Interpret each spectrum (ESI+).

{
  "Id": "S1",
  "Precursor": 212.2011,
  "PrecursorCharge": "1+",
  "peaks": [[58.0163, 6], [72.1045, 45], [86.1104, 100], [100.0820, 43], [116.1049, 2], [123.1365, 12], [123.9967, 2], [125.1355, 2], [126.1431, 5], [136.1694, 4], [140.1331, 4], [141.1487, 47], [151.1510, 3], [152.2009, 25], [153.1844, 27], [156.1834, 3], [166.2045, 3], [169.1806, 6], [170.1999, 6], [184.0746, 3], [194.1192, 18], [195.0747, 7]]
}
Ion formula probably C13H26NO+. Much of the strong signal is not assigned to this ion. Elutes at 34.0 min.

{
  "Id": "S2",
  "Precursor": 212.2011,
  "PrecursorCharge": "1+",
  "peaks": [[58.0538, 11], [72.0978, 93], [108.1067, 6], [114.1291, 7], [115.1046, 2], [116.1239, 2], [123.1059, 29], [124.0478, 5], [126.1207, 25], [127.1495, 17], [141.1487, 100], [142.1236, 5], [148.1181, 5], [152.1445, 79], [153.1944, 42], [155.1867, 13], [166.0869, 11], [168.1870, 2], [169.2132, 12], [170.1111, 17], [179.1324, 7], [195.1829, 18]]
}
Ion formula probably C13H26NO+. Much of the strong signal is not assigned to this ion. Elutes at 33.1 min.

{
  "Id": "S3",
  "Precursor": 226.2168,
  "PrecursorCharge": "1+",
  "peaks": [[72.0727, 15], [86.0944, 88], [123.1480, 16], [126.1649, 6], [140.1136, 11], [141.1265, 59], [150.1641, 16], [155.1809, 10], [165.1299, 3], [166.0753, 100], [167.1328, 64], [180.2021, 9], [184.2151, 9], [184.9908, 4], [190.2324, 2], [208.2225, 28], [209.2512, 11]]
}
Ion formula probably C14H28NO+. This scan alone may not settle the call. Much of the strong signal is not assigned to this ion. Elutes at 33.4 min.

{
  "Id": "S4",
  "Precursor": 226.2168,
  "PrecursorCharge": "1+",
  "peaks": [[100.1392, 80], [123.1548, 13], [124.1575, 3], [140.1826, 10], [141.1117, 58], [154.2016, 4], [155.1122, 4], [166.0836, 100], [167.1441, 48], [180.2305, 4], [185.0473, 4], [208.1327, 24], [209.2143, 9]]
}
Losses from the precursor: C3H9N to 167.1441. Low-mass fragments fit 167.1441 C11H19O+. Elutes at 33.0 min.

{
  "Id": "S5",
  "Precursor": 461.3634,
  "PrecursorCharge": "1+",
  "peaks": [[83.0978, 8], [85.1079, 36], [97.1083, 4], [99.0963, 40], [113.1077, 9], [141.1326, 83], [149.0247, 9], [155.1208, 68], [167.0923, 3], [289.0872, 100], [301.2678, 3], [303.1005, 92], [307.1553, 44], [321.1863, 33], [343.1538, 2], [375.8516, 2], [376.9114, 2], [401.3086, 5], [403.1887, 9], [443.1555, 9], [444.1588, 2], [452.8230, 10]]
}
Ion formula probably C29H49O4+. This scan alone may not settle the call. Much of the strong signal is not assigned to this ion. Elutes at 32.7 min.

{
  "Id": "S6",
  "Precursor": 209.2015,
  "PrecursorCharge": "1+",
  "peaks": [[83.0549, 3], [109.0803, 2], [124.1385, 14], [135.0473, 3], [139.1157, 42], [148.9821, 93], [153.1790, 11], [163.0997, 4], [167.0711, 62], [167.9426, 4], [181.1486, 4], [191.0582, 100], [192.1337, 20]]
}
Ion formula probably C13H25N2+. This scan alone may not settle the call. Much of the strong signal is not assigned to this ion. Elutes at 33.4 min.

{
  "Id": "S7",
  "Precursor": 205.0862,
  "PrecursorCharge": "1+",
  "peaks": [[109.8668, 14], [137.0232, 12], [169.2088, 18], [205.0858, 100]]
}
Ion formula probably C12H13O3+. This scan alone may not settle the call. Elutes at 33.9 min.

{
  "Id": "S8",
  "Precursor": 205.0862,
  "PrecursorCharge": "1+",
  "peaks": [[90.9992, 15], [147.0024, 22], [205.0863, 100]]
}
Ion formula probably C12H13O3+. This scan alone may not settle the call. Elutes at 33.2 min.

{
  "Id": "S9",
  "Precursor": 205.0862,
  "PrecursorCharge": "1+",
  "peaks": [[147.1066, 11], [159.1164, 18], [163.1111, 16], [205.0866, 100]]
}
Ion formula probably C12H13O3+. This scan alone may not settle the call. Elutes at 33.6 min.

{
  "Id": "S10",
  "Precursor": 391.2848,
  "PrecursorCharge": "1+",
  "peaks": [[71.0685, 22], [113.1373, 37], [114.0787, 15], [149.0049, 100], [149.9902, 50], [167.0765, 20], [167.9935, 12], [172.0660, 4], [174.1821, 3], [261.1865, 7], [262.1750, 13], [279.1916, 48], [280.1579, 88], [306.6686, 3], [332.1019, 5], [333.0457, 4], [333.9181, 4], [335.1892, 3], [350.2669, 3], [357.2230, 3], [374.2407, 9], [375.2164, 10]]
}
Ion formula probably C24H39O4+. This scan alone may not settle the call. Much of the strong signal is not assigned to this ion. Elutes at 32.5 min.

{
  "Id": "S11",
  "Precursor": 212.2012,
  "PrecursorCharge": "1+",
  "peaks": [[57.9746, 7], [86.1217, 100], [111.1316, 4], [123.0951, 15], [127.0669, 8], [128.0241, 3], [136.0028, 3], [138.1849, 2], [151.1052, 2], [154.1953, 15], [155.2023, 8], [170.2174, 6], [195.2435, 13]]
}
Ion formula probably C13H26NO+. Much of the strong signal is not assigned to this ion. Elutes at 32.3 min.

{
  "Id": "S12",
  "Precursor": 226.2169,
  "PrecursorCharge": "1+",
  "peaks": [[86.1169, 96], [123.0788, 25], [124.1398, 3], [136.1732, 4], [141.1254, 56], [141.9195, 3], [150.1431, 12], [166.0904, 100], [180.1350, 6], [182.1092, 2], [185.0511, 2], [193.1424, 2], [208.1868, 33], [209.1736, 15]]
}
Ion formula probably C14H28NO+. This scan alone may not settle the call. Much of the strong signal is not assigned to this ion. Elutes at 32.3 min.

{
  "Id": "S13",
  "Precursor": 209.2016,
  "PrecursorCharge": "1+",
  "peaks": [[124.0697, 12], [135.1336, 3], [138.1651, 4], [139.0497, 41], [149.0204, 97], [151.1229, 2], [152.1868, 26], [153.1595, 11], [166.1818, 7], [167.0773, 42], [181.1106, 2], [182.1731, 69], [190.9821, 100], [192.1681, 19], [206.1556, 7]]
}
Reads as siloxane background ion. This scan alone may not settle the call. Elutes at 33.8 min.

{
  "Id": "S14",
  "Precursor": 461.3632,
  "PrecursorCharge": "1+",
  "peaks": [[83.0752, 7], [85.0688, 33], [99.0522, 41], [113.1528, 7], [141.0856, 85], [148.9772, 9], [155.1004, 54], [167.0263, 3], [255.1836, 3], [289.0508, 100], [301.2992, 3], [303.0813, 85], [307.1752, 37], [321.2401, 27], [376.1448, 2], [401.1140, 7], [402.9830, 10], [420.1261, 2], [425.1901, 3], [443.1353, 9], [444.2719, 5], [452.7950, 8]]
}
Ion formula probably C29H49O4+. Another ion of the same compound would help confirm this. Much of the strong signal is not assigned to this ion. Elutes at 33.6 min.

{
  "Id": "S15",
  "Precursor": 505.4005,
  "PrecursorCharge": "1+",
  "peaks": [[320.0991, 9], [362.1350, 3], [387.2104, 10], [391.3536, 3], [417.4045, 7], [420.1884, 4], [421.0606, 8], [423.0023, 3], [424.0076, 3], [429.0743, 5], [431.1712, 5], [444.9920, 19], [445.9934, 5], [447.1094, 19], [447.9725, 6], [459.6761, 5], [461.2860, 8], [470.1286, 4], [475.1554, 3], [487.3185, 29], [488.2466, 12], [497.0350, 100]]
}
Ion formula probably C30H53N2O4+. This scan alone may not settle the call. Much of the strong signal is not assigned to this ion. Elutes at 32.0 min.

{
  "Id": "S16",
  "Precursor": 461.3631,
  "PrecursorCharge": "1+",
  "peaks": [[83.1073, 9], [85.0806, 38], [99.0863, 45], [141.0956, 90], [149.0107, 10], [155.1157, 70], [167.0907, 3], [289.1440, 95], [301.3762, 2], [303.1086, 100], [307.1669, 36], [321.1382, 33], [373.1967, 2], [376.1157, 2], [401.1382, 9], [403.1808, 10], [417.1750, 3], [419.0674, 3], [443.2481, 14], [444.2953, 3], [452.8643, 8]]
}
Ion formula probably C29H49O4+. Another ion of the same compound would help confirm this. Much of the strong signal is not assigned to this ion. Elutes at 33.1 min.

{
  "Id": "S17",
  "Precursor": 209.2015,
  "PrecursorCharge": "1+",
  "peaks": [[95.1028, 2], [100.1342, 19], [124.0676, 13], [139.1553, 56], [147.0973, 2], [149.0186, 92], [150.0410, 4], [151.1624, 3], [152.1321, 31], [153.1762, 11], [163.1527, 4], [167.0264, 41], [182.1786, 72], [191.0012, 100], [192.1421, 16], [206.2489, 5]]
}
Ion formula probably C13H25N2+. This scan alone may not settle the call. Much of the strong signal is not assigned to this ion. Elutes at 32.4 min.

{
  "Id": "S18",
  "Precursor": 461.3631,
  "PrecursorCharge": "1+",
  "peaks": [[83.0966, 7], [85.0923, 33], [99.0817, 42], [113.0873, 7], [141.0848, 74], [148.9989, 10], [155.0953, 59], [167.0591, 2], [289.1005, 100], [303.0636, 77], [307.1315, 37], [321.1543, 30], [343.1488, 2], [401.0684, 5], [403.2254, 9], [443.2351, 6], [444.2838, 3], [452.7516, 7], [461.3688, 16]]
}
Ion formula probably C29H49O4+. This scan alone may not settle the call. Much of the strong signal is not assigned to this ion. Elutes at 32.3 min.

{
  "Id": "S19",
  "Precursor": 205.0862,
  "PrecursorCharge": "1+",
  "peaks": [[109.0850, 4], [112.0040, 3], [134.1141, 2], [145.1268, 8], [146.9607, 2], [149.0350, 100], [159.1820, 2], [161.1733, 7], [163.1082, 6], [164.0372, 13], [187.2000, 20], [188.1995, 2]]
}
Ion formula probably C12H13O3+. This scan alone may not settle the call. Much of the strong signal is not assigned to this ion. Elutes at 32.6 min.

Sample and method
Mass spectrometer: LTQ Velos ETD
This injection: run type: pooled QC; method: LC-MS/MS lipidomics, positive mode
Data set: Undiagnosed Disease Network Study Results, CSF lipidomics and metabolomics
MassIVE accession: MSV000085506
